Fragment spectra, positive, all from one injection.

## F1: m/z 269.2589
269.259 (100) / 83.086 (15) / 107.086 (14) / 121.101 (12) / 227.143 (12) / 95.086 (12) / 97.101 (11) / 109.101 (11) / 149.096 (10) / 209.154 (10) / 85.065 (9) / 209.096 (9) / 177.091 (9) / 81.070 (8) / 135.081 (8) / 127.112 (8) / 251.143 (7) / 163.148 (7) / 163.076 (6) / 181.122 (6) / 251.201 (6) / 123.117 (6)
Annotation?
Formula candidates: C16H33N2O+ (54% of fragment height). Small ions: 127.112 C8H15O+, 123.117 C9H15+, 109.101 C8H13+, 97.101 C7H13+, 95.086 C7H11+, 85.065 C5H9O+, 83.086 C6H11+, 81.070 C6H9+. It comes off at 574 s.

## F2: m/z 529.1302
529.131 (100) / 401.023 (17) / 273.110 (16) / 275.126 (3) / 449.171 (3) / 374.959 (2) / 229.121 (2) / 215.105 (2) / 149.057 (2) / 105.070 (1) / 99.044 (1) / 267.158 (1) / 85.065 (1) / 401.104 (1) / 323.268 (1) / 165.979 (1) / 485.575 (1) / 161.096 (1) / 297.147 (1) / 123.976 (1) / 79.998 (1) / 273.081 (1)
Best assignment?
Small ions: 105.070 C8H9+, 99.044 C5H7O2+, 85.065 C5H9O+. It comes off at 574 s.

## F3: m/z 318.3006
113.060 (100) [C6H9O2+] / 318.302 (55) [precursor] / 270.279 (18) [C17H36NO+ (CH4O2 lost)] / 209.154 (8) / 85.065 (8) [C5H9O+] / 269.175 (5) / 122.081 (4) / 301.182 (4) / 209.118 (4) / 88.076 (4) / 269.139 (3) / 95.086 (3) / 107.085 (3) / 135.117 (2) / 300.264 (2) / 149.097 (2) / 177.091 (2) / 121.101 (2) / 81.070 (2) / 237.113 (2) / 191.144 (2) / 181.122 (2)
What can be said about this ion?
Ion formula probably C18H40NO3+. Confidence 0.85. It comes off at 574 s.

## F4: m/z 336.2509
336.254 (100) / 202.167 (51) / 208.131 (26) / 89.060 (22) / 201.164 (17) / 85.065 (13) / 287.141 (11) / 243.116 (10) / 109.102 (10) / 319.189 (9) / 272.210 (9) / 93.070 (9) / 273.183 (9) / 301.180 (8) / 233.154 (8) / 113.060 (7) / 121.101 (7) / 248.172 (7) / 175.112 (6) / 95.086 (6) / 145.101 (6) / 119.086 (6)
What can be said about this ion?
Small ions: 121.101 C9H13+, 119.086 C9H11+, 113.060 C6H9O2+, 109.102 C8H13+, 95.086 C7H11+, 93.070 C7H9+, 89.060 C4H9O2+, 85.065 C5H9O+. It comes off at 576 s.

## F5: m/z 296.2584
264.102 (100) / 279.232 (92) [C18H31O2+ (NH3 lost)] / 131.086 (79) [C10H11+] / 95.086 (75) [C7H11+] / 81.070 (69) [C6H9+] / 109.101 (68) [C8H13+] / 121.102 (63) [C9H13+] / 91.054 (59) [C7H7+] / 107.086 (57) [C8H11+] / 132.089 (43) / 261.185 (42) / 135.117 (41) [C10H15+] / 233.226 (40) [C17H29+ (CH5NO2 lost)] / 93.070 (36) [C7H9+] / 279.196 (36) / 127.075 (33) [C7H11O2+] / 149.133 (32) [C11H17+] / 83.086 (30) [C6H11+] / 163.076 (30) / 261.221 (28) [C18H29O+ (H2O + NH3 lost)] / 243.211 (27) [C18H27+ (2 H2O + NH3 lost)] / 234.136 (24)
What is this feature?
Composition C18H34NO2+; not identified further. Confidence 1.00. It comes off at 576 s.

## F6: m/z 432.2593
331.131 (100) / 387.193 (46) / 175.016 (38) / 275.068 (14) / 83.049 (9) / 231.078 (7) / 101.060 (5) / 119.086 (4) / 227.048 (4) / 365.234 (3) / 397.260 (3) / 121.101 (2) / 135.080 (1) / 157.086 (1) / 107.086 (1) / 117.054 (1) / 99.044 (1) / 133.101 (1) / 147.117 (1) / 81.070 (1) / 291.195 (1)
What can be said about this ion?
Ion formula probably C21H38NO8+. This ion alone may not settle the call. Some main peaks are unassigned, so the spectrum may be mixed. It comes off at 578 s.

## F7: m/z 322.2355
199.169 (100) [C12H23O2+] / 115.075 (67) [C6H11O2+] / 287.201 (48) / 229.143 (22) / 245.190 (21) [C17H25O+ (H8NNaO2 lost)] / 259.169 (17) / 290.260 (14) / 305.210 (14) / 187.096 (12) / 305.174 (12) / 140.038 (12) / 287.165 (11) / 119.086 (11) [C9H11+] / 109.101 (10) [C8H13+] / 131.086 (10) [C10H11+] / 95.086 (10) [C7H11+] / 85.065 (9) [C5H9O+] / 81.070 (9) [C6H9+] / 111.044 (9) [C6H7O2+] / 107.086 (9) [C8H11+] / 269.191 (9) / 161.081 (9)
Identity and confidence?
Ion formula probably C17H33NNaO3+. This ion alone may not settle the call. Confidence 0.76. It comes off at 579 s.

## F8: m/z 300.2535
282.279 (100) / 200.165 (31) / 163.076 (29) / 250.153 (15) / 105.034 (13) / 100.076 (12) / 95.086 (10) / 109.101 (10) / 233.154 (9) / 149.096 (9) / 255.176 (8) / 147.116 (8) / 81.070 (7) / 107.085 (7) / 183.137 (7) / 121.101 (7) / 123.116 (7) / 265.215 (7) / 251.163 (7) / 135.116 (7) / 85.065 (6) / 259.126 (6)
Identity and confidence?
Composition C17H34NO3+; not identified further. It comes off at 579 s.

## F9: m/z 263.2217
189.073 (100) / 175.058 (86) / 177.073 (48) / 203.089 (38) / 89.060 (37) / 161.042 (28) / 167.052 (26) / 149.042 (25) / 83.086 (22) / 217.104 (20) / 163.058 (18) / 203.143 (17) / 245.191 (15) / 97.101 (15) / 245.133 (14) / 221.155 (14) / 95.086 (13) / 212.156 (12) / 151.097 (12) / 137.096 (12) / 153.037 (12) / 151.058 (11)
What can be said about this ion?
C14H31O4+; most likely C14H30O4 as [M+H]+. No structure assigned. It comes off at 580 s.

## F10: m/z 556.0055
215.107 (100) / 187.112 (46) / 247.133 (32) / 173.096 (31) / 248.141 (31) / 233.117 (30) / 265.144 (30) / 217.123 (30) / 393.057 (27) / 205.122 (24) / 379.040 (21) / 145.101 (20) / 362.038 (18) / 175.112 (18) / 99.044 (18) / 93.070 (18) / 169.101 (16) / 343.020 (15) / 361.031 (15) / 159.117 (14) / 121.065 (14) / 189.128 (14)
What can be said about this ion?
Small ions: 169.101 C13H13+, 159.117 C12H15+, 145.101 C11H13+, 121.065 C8H9O+, 99.044 C5H7O2+, 93.070 C7H9+. It comes off at 580 s.

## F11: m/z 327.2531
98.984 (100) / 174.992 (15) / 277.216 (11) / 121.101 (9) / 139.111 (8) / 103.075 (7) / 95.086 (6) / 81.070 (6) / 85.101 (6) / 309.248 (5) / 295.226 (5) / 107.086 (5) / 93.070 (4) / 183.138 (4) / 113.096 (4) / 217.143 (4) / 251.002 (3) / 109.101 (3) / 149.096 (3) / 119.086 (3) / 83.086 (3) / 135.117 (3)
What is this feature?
C19H35O4+; most likely C19H34O4 as [M+H]+. No structure assigned. Some main peaks are unassigned, so the spectrum may be mixed. It comes off at 581 s.

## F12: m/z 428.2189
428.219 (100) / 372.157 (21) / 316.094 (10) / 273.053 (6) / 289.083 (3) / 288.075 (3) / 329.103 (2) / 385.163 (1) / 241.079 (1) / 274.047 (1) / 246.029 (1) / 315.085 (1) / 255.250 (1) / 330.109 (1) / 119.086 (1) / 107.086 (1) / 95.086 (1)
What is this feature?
Formula candidates: C21H35NO6P+ (85% of fragment height). Mass differences fit C4H8 to 372.157. It comes off at 582 s.

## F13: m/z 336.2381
243.159 (100) [C13H23O4+ (C3H11NO2 lost)] / 180.100 (77) / 201.149 (32) [C11H21O3+] / 194.115 (27) / 255.195 (17) [C15H27O3+ (CH7NO3 lost)] / 229.144 (12) / 139.112 (12) [C9H15O+] / 113.060 (10) [C6H9O2+] / 301.177 (10) / 121.101 (10) [C9H13+] / 287.188 (8) / 83.086 (8) [C6H11+] / 131.070 (8) [C6H11O3+] / 97.065 (7) [C6H9O+] / 101.060 (7) [C5H9O2+] / 319.188 (7) / 85.065 (6) [C5H9O+] / 95.085 (6) [C7H11+] / 217.142 (5) / 95.049 (5) [C6H7O+] / 93.069 (5) [C7H9+] / 81.070 (5) [C6H9+]
What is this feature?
Tentatively bis(2-methoxyethyl) decanedioate, COCCOC(=O)CCCCCCCCC(=O)OCCOC or a related isomer (C16H30O6, [M+NH4]+). Likely class: Fatty Acyls. Confidence 0.51. It comes off at 582 s.
Candidates for C16H30O6 [M+NH4]+, with the chance of each: bis(2-methoxyethyl) decanedioate, COCCOC(=O)CCCCCCCCC(=O)OCCOC 0.35; something else 0.65

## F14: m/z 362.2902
277.217 (100) [C18H29O2+ (CH11NO3 lost)] / 295.227 (97) [C18H31O3+ (CH9NO2 lost)] / 309.243 (94) [C19H33O3+ (2 H2O + NH3 lost)] / 113.096 (35) [C7H13O+] / 85.101 (31) [C6H13+] / 139.112 (26) [C9H15O+] / 185.117 (24) [C10H17O3+] / 121.101 (22) [C9H13+] / 95.086 (22) [C7H11+] / 165.128 (16) [C11H17O+] / 217.144 (16) [C11H21O4+] / 81.070 (15) [C6H9+] / 183.138 (15) [C11H19O2+] / 125.096 (14) [C8H13O+] / 107.086 (14) [C8H11+] / 259.206 (13) [C18H27O+] / 147.117 (12) [C11H15+] / 97.101 (12) [C7H13+] / 149.096 (12) [C10H13O+] / 167.107 (12) [C10H15O2+] / 203.128 (11) [C10H19O4+] / 155.107 (11) [C9H15O2+]
What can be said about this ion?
Tentatively the lipid FA 18:1;O3 methyl ester (C19H36O5, [M+NH4]+). Confidence 0.56. It comes off at 583 s.

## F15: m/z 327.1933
103.075 (100) [C5H11O2+] / 98.984 (95) [H4O4P+] / 215.068 (32) [C6H16O6P+] / 174.992 (15) / 277.216 (12) / 85.101 (9) [C6H13+] / 113.096 (8) [C7H13O+] / 95.086 (8) [C7H11+] / 135.081 (7) [C9H11O+] / 107.086 (6) [C8H11+] / 295.229 (6) / 121.101 (5) [C9H13+] / 139.112 (4) [C9H15O+] / 81.070 (4) [C6H9+] / 93.070 (4) [C7H9+] / 309.249 (4) / 155.107 (3) / 149.096 (3) / 109.101 (3) / 167.107 (3) / 97.065 (3) / 183.139 (3)
What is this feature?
Ion formula probably C14H32O6P+. Confidence 0.75. It comes off at 583 s.

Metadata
Source given for the study: environmental samples
Instrument: Q Exactive
Material: reef water dissolved organic matter
Setting: coral reef
Data set: Moorea2021 Diel PearlJam Recharge
